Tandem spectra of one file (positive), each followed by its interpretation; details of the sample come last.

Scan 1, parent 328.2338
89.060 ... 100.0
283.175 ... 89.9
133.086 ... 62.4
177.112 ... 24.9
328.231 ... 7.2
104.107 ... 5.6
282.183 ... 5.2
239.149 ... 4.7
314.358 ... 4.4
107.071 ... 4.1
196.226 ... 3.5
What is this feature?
[M+NH4]+ of C14H30O7; best candidate, uncertain: CCOCCOCCOCCOCCOCCOCCO. Class: Organooxygen compounds. Estimated probability 0.63. RT = 1.6 min.
Assigned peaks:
- 89.060 C4H9O2+
- 107.071 C4H11O3+
- 133.086 C6H13O3+
- 177.112 C8H17O4+
- 239.149 C10H23O6+ (loss of C4H11NO)
- 283.175 C12H27O7+ (loss of C2H7N)
- 328.231 C14H34NO7+ precursor
Candidates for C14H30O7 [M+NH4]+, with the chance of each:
- CCOCCOCCOCCOCCOCCOCCO 0.63
- none of these 0.37

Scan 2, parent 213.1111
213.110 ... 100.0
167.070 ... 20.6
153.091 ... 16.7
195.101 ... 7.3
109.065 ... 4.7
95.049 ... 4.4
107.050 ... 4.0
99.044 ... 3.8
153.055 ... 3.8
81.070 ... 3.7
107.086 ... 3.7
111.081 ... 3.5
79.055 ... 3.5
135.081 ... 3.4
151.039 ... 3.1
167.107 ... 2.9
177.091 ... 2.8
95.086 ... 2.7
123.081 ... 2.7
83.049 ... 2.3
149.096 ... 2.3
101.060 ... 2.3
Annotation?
Tentative composition C9H18NaO4+. The call may need more than this one scan. Estimated probability 0.61. RT = 1.6 min.
Assigned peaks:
- 79.055 C6H7+
- 81.070 C6H9+
- 83.049 C5H7O+
- 95.049 C6H7O+
- 95.086 C7H11+
- 99.044 C5H7O2+
- 101.060 C5H9O2+
- 107.050 C7H7O+
- 107.086 C8H11+
- 109.065 C7H9O+
- 111.081 C7H11O+
- 123.081 C8H11O+ (loss of CH7NaO3)
- 135.081 C9H11O+ (loss of H7NaO3)
- 153.091 C9H13O2+ (loss of H5NaO2)
- 213.110 C9H18NaO4+ precursor

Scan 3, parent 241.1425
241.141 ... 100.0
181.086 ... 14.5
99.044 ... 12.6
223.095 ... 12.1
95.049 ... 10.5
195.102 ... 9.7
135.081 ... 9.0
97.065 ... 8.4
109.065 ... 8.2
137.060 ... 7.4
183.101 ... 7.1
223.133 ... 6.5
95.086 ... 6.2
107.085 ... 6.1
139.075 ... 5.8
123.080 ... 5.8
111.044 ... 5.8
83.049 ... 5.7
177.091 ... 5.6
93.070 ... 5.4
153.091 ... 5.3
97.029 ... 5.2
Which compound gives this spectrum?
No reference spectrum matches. No confident formula. Neutral losses: H2O to 223.133, C2H6O to 195.102. Low-mass fragments fit 135.081 C9H11O+, 123.080 C8H11O+, 111.044 C6H7O2+, 109.065 C7H9O+, 107.085 C8H11+, 99.044 C5H7O2+, 97.065 C6H9O+, 97.029 C5H5O2+, 95.086 C7H11+, 95.049 C6H7O+, 93.070 C7H9+, 83.049 C5H7O+. RT = 1.6 min

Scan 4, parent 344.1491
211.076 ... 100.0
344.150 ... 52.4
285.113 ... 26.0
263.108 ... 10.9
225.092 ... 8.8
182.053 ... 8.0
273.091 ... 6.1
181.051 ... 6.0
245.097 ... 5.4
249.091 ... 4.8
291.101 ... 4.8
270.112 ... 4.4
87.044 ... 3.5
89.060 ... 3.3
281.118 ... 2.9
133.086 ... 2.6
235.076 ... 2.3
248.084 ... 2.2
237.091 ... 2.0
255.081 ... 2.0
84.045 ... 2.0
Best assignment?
Tentative composition C19H22NO5+. Estimated probability 0.84. RT = 1.6 min.
Assigned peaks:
- 181.051 C9H9O4+
- 211.076 C14H11O2+
- 225.092 C15H13O2+
- 245.097 C18H13O+ (loss of CH9NO4)
- 249.091 C17H13O2+ (loss of C2H9NO3)
- 263.108 C18H15O2+ (loss of CH7NO3)
- 273.091 C19H13O2+ (loss of H9NO3)
- 285.113 C17H17O4+ (loss of C2H5NO)
- 291.101 C19H15O3+ (loss of 2 H2O + NH3)
- 344.150 C19H22NO5+ precursor

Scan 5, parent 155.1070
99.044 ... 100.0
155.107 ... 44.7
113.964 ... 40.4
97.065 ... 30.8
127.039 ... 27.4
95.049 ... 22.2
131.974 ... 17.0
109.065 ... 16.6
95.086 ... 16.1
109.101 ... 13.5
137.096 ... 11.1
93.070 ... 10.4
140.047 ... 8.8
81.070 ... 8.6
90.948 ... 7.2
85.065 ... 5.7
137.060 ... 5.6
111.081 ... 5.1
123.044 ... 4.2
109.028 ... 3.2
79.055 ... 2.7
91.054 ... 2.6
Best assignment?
Ion C9H15O2+, likely [M+H]+ of C9H14O2; structure open. Estimated probability 0.85. RT = 1.6 min.
Assigned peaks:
- 81.070 C6H9+ (loss of C3H6O2)
- 85.065 C5H9O+ (loss of C4H6O)
- 93.070 C7H9+ (loss of C2H6O2)
- 95.049 C6H7O+ (loss of C3H8O)
- 95.086 C7H11+ (loss of C2H4O2)
- 97.065 C6H9O+ (loss of C3H6O)
- 99.044 C5H7O2+ (loss of C4H8)
- 109.065 C7H9O+ (loss of C2H6O)
- 109.101 C8H13+ (loss of CH2O2)
- 111.081 C7H11O+ (loss of C2H4O)
- 137.096 C9H13O+ (loss of H2O)
- 155.107 C9H15O2+ precursor

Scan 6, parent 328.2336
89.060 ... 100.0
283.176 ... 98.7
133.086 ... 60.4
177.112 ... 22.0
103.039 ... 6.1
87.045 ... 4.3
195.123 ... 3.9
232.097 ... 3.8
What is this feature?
[M+NH4]+ of C14H30O7; best candidate, uncertain: CCOCCOCCOCCOCCOCCOCCO. Class: Organooxygen compounds. Estimated probability 0.63. RT = 1.7 min.
Assigned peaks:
- 87.045 C4H7O2+
- 89.060 C4H9O2+
- 103.039 C4H7O3+
- 133.086 C6H13O3+
- 177.112 C8H17O4+
- 283.176 C12H27O7+ (loss of C2H7N)
Candidates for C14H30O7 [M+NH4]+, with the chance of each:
- CCOCCOCCOCCOCCOCCOCCO 0.63
- none of these 0.37

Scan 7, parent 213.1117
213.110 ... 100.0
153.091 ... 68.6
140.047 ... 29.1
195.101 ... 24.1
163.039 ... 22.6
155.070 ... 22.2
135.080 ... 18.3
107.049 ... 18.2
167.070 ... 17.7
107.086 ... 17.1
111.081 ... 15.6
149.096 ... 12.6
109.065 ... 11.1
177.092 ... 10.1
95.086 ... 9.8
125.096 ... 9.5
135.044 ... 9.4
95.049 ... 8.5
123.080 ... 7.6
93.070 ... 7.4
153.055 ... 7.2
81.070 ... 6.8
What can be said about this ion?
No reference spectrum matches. Formula candidates: C11H17O4+ 0.88. Assuming C11H17O4+: peaks explained: 195.101 C11H15O3+, 177.092 C11H13O2+, 167.070 C9H11O3+, 155.070 C8H11O3+, 153.091 C9H13O2+, 153.055 C8H9O3+, 149.096 C10H13O+, 135.080 C9H11O+, 135.044 C8H7O2+, 125.096 C8H13O+, 123.080 C8H11O+, 111.081 C7H11O+, 109.065 C7H9O+, 107.086 C8H11+, 107.049 C7H7O+, 95.086 C7H11+, 95.049 C6H7O+, 93.070 C7H9+, 81.070 C6H9+. Neutral losses: H2O to 195.101, C2H6O to 167.070, C2H4O2 to 153.091, CH2O2 + H2O to 149.096. RT = 1.7 min

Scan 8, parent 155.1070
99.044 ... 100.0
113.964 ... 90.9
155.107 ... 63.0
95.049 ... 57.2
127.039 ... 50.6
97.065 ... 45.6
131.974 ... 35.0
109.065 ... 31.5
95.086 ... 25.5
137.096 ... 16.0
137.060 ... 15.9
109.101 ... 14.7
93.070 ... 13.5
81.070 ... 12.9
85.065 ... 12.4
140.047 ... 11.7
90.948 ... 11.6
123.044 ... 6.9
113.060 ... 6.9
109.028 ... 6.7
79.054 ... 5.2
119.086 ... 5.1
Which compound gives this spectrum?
Ion C9H15O2+, likely [M+H]+ of C9H14O2; structure open. Estimated probability 0.84. RT = 1.7 min.
Assigned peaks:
- 79.054 C6H7+ (loss of C3H8O2)
- 81.070 C6H9+ (loss of C3H6O2)
- 85.065 C5H9O+ (loss of C4H6O)
- 93.070 C7H9+ (loss of C2H6O2)
- 95.049 C6H7O+ (loss of C3H8O)
- 95.086 C7H11+ (loss of C2H4O2)
- 97.065 C6H9O+ (loss of C3H6O)
- 99.044 C5H7O2+ (loss of C4H8)
- 109.065 C7H9O+ (loss of C2H6O)
- 109.101 C8H13+ (loss of CH2O2)
- 113.060 C6H9O2+ (loss of C3H6)
- 119.086 C9H11+ (loss of 2 H2O)
- 137.096 C9H13O+ (loss of H2O)
- 155.107 C9H15O2+ precursor

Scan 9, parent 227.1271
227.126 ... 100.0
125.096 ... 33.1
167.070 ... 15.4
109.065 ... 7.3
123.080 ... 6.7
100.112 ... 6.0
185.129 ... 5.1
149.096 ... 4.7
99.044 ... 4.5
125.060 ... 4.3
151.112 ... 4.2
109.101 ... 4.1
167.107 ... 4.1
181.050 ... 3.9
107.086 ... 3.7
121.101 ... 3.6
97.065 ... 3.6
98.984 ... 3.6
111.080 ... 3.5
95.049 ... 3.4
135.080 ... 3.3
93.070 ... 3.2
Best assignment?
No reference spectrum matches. No confident formula. Neutral losses: C2H4O2 to 167.107. Low-mass fragments fit 151.112 C10H15O+, 149.096 C10H13O+, 135.080 C9H11O+, 125.096 C8H13O+, 125.060 C7H9O2+, 123.080 C8H11O+, 121.101 C9H13+, 111.080 C7H11O+, 109.101 C8H13+, 109.065 C7H9O+, 107.086 C8H11+, 99.044 C5H7O2+, 97.065 C6H9O+, 95.049 C6H7O+, 93.070 C7H9+. RT = 1.8 min

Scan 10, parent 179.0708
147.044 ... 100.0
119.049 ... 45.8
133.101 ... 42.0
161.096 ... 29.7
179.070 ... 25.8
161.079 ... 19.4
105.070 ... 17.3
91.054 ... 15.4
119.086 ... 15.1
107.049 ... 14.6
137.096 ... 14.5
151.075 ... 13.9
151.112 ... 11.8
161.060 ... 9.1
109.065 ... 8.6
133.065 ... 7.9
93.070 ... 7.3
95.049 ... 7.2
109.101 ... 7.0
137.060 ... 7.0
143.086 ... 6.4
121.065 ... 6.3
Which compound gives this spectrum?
[M+H]+ of C10H10O3; a weak lead is Methyl 4-hydroxycinnamate, COC(=O)C=Cc1ccc(O)cc1 or something close to it. Estimated probability 0.54. RT = 1.8 min.
Assigned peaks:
- 91.054 C7H7+ (loss of C3H4O3)
- 93.070 C7H9+ (loss of C3H2O3)
- 95.049 C6H7O+ (loss of C4H4O2)
- 105.070 C8H9+ (loss of C2H2O3)
- 107.049 C7H7O+ (loss of C3H4O2)
- 109.065 C7H9O+ (loss of C3H2O2)
- 119.049 C8H7O+ (loss of C2H4O2)
- 121.065 C8H9O+ (loss of C2H2O2)
- 133.065 C9H9O+ (loss of CH2O2)
- 137.060 C8H9O2+ (loss of C2H2O)
- 147.044 C9H7O2+ (loss of CH4O)
- 151.075 C9H11O2+ (loss of CO)
- 161.060 C10H9O2+ (loss of H2O)
- 179.070 C10H11O3+ precursor
Candidates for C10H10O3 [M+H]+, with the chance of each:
- Methyl 4-hydroxycinnamate, COC(=O)C=Cc1ccc(O)cc1 0.34
- Coniferyl aldehyde, COc1cc(C=CC=O)ccc1O 0.07
- none of these 0.59

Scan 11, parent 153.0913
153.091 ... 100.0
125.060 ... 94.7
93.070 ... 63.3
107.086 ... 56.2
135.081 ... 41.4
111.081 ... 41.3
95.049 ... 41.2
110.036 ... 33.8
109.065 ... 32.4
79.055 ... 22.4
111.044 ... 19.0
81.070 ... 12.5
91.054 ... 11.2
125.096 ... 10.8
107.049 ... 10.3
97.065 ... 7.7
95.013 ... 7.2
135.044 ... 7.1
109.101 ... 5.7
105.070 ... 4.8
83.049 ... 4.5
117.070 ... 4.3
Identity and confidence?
Ion formula C9H13O2+; adduct and structure open. This scan alone may not settle the call. Estimated probability 0.98. RT = 1.8 min.
Assigned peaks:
- 79.055 C6H7+ (loss of C3H6O2)
- 81.070 C6H9+ (loss of C3H4O2)
- 83.049 C5H7O+ (loss of C4H6O)
- 91.054 C7H7+ (loss of C2H6O2)
- 93.070 C7H9+ (loss of C2H4O2)
- 95.013 C5H3O2+ (loss of C4H10)
- 95.049 C6H7O+ (loss of C3H6O)
- 97.065 C6H9O+ (loss of C3H4O)
- 105.070 C8H9+ (loss of CH4O2)
- 107.049 C7H7O+ (loss of C2H6O)
- 107.086 C8H11+ (loss of CH2O2)
- 109.065 C7H9O+ (loss of C2H4O)
- 109.101 C8H13+ (loss of CO2)
- 110.036 C6H6O2+•
- 111.044 C6H7O2+ (loss of C3H6)
- 111.081 C7H11O+ (loss of C2H2O)
- 117.070 C9H9+ (loss of 2 H2O)
- 125.060 C7H9O2+ (loss of C2H4)
- 125.096 C8H13O+ (loss of CO)
- 135.081 C9H11O+ (loss of H2O)
- 153.091 C9H13O2+ precursor

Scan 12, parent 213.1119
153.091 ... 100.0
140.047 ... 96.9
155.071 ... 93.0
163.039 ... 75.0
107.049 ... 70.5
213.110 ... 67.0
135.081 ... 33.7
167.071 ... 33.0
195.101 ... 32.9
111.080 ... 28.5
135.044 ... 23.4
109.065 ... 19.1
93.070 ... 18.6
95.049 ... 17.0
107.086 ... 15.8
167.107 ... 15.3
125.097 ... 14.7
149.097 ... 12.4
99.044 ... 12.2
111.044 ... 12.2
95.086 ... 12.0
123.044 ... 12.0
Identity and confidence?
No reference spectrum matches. Formula candidates: C11H17O4+ 0.87. Assuming C11H17O4+: peaks explained: 195.101 C11H15O3+, 167.107 C10H15O2+, 167.071 C9H11O3+, 155.071 C8H11O3+, 153.091 C9H13O2+, 149.097 C10H13O+, 135.081 C9H11O+, 135.044 C8H7O2+, 125.097 C8H13O+, 123.044 C7H7O2+, 111.080 C7H11O+, 111.044 C6H7O2+, 109.065 C7H9O+, 107.086 C8H11+, 107.049 C7H7O+, 99.044 C5H7O2+, 95.086 C7H11+, 95.049 C6H7O+, 93.070 C7H9+. Neutral losses: H2O to 195.101, CH2O2 to 167.107, C2H6O to 167.071, C2H4O2 to 153.091. RT = 1.8 min

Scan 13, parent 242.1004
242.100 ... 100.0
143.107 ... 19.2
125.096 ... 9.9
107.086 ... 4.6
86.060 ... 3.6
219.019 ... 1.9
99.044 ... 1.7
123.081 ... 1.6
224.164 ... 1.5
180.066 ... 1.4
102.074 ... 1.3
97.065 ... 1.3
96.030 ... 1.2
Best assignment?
Tentative composition C9H17NNaO5+. This ion alone may not settle the call. Estimated probability 0.56. RT = 1.8 min.
Assigned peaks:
- 86.060 C4H8NO+
- 96.030 CH6NO4+
- 97.065 C6H9O+
- 99.044 C5H7O2+
- 107.086 C8H11+
- 123.081 C8H11O+
- 125.096 C8H13O+
- 143.107 C8H15O2+ (loss of CH2NNaO3)
- 242.100 C9H17NNaO5+ precursor

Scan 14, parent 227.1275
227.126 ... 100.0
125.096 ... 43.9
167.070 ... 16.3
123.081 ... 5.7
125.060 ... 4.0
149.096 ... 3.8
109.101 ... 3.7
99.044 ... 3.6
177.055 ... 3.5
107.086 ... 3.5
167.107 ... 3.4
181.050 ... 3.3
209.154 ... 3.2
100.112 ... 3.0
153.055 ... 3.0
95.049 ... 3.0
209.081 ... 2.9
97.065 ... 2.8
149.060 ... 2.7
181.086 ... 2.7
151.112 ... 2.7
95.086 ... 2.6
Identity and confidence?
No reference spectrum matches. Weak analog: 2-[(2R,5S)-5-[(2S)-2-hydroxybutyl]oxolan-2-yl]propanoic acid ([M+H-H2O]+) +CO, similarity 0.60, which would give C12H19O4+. Formula candidates: C12H19O4+ 0.82. The first would be C12H18O4 as [M+H]+. Assuming C12H19O4+: fragments: 181.086 C10H13O3+, 167.107 C10H15O2+, 167.070 C9H11O3+, 153.055 C8H9O3+, 151.112 C10H15O+, 149.096 C10H13O+, 149.060 C9H9O2+, 125.096 C8H13O+, 125.060 C7H9O2+, 123.081 C8H11O+, 109.101 C8H13+, 107.086 C8H11+, 99.044 C5H7O2+, 97.065 C6H9O+, 95.086 C7H11+, 95.049 C6H7O+. RT = 1.8 min

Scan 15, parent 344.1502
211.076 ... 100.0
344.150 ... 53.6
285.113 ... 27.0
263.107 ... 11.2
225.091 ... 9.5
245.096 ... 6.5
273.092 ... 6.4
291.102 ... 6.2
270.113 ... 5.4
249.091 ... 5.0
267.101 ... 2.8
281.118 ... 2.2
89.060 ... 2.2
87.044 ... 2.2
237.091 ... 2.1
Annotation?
Tentative composition C19H22NO5+. Estimated probability 0.84. RT = 1.9 min.
Assigned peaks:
- 211.076 C14H11O2+
- 225.091 C15H13O2+
- 245.096 C18H13O+ (loss of CH9NO4)
- 249.091 C17H13O2+ (loss of C2H9NO3)
- 263.107 C18H15O2+ (loss of CH7NO3)
- 270.113 C16H16NO3+ (loss of C3H6O2)
- 273.092 C19H13O2+ (loss of H9NO3)
- 285.113 C17H17O4+ (loss of C2H5NO)
- 291.102 C19H15O3+ (loss of 2 H2O + NH3)
- 344.150 C19H22NO5+ precursor

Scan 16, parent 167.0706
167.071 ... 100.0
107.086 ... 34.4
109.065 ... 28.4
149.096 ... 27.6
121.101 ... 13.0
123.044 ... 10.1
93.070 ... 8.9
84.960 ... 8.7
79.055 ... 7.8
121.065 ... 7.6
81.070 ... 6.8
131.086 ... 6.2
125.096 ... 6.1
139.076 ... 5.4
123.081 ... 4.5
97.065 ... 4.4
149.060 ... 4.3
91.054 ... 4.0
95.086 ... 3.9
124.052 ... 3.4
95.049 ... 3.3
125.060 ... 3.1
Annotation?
Ion C9H11O3+, likely [M+H]+ of C9H10O3; structure open. Estimated probability 0.84. RT = 1.9 min.
Assigned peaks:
- 79.055 C6H7+ (loss of C3H4O3)
- 81.070 C6H9+ (loss of C3H2O3)
- 91.054 C7H7+ (loss of C2H4O3)
- 93.070 C7H9+ (loss of C2H2O3)
- 95.049 C6H7O+ (loss of C3H4O2)
- 95.086 C7H11+ (loss of C2O3)
- 97.065 C6H9O+ (loss of C3H2O2)
- 109.065 C7H9O+ (loss of C2H2O2)
- 121.065 C8H9O+ (loss of CH2O2)
- 123.044 C7H7O2+ (loss of C2H4O)
- 123.081 C8H11O+ (loss of CO2)
- 125.060 C7H9O2+ (loss of C2H2O)
- 139.076 C8H11O2+ (loss of CO)
- 149.060 C9H9O2+ (loss of H2O)
- 167.071 C9H11O3+ precursor

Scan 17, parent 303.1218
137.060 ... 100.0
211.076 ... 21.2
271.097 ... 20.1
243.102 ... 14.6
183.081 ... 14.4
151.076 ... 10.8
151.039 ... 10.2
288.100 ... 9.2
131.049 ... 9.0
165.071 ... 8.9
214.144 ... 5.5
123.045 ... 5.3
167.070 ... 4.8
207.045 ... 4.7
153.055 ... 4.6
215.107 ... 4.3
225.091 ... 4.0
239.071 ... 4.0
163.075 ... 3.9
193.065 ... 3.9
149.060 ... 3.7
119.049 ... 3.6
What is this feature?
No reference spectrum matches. Formula candidates: C11H20N4O4P+ 0.12. Low-mass fragments fit 165.071 C13H9+, 123.045 C7H7O2+. RT = 1.9 min

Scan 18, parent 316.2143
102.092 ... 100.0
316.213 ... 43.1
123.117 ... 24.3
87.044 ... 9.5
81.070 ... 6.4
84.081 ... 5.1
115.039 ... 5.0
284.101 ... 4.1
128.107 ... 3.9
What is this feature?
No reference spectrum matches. No confident formula. Low-mass fragments fit 123.117 C9H15+, 115.039 C5H7O3+, 102.092 C5H12NO+, 87.044 C4H7O2+, 84.081 C5H10N+, 81.070 C6H9+. RT = 2.0 min

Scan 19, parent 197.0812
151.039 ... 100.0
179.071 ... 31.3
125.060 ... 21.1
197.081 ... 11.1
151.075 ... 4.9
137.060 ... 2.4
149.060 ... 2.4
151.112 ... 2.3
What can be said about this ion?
[M+H]+ of C10H12O4; best candidate, uncertain: beta-Hydroxypropiovanillone, COc1cc(C(=O)CCO)ccc1O. Class: Organooxygen compounds. Estimated probability 0.59. RT = 2.0 min.
Assigned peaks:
- 125.060 C7H9O2+ (loss of C3H4O2)
- 151.039 C8H7O3+ (loss of C2H6O)
- 151.075 C9H11O2+ (loss of CH2O2)
- 179.071 C10H11O3+ (loss of H2O)
- 197.081 C10H13O4+ precursor
Candidates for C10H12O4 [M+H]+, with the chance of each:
- beta-Hydroxypropiovanillone, COc1cc(C(=O)CCO)ccc1O 0.59
- 3-hydroxy-1-(3-hydroxy-4-methoxyphenyl)propan-1-one, COc1ccc(C(=O)CCO)cc1O 0.03
- none of these 0.38

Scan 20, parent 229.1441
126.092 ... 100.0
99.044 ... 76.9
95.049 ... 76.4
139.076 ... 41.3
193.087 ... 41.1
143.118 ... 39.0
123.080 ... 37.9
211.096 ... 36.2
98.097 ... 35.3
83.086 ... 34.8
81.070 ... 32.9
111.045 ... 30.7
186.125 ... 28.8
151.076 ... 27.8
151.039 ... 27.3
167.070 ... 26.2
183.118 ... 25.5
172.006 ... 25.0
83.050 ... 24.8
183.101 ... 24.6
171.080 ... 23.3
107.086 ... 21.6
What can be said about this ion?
Ion C12H21O4+, likely [M+H]+ of C12H20O4; structure open. Estimated probability 0.90. RT = 2.0 min.
Assigned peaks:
- 81.070 C6H9+
- 83.050 C5H7O+
- 83.086 C6H11+
- 95.049 C6H7O+
- 99.044 C5H7O2+
- 107.086 C8H11+
- 111.045 C6H7O2+
- 123.080 C8H11O+
- 139.076 C8H11O2+ (loss of C4H10O2)
- 151.076 C9H11O2+ (loss of C3H10O2)
- 167.070 C9H11O3+ (loss of C3H10O)
- 183.101 C10H15O3+ (loss of C2H6O)

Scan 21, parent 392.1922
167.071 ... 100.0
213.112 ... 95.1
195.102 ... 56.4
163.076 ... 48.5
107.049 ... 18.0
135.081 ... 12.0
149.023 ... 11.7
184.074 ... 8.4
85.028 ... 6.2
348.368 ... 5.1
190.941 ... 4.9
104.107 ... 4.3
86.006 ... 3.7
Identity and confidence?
[M+NH4]+ of C17H26O9; a weak lead is Dihydrosyringin, COc1cc(CCCO)cc(OC)c1OC1OC(CO)C(O)C(O)C1O or something close to it. Class: Organooxygen compounds. Estimated probability 0.60. RT = 2.2 min.
Assigned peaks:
- 85.028 C4H5O2+
- 107.049 C7H7O+
- 135.081 C9H11O+
- 149.023 C8H5O3+
- 163.076 C10H11O2+
- 167.071 C9H11O3+
- 195.102 C11H15O3+
- 213.112 C11H17O4+
Candidates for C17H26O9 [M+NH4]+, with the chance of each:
- Dihydrosyringin, COc1cc(CCCO)cc(OC)c1OC1OC(CO)C(O)C(O)C1O 0.60
- none of these 0.40

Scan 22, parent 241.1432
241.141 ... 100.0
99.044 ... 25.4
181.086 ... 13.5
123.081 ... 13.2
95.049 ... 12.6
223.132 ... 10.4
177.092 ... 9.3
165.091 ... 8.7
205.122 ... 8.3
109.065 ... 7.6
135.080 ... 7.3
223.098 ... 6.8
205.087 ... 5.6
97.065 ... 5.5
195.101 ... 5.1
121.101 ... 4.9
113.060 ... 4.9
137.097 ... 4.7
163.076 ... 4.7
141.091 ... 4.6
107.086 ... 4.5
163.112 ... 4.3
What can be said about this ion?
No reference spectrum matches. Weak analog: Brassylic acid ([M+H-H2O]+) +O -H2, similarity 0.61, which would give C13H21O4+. Formula candidates: C13H21O4+ 0.88. Assuming C13H21O4+: fragment formulas: 223.132 C13H19O3+, 205.122 C13H17O2+, 195.101 C11H15O3+, 181.086 C10H13O3+, 177.092 C11H13O2+, 165.091 C10H13O2+, 163.112 C11H15O+, 163.076 C10H11O2+, 141.091 C8H13O2+, 137.097 C9H13O+, 135.080 C9H11O+, 123.081 C8H11O+, 121.101 C9H13+, 113.060 C6H9O2+, 109.065 C7H9O+, 107.086 C8H11+, 99.044 C5H7O2+, 97.065 C6H9O+, 95.049 C6H7O+. Neutral losses: H2O to 223.132, 2 H2O to 205.122, C2H6O to 195.101. RT = 2.2 min

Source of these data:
Study organism: Homo sapiens
MS platform: Q Exactive
Material: surface swab
Extract: ethanol
Setting: house
Study: Homechem LCMS data
Tags: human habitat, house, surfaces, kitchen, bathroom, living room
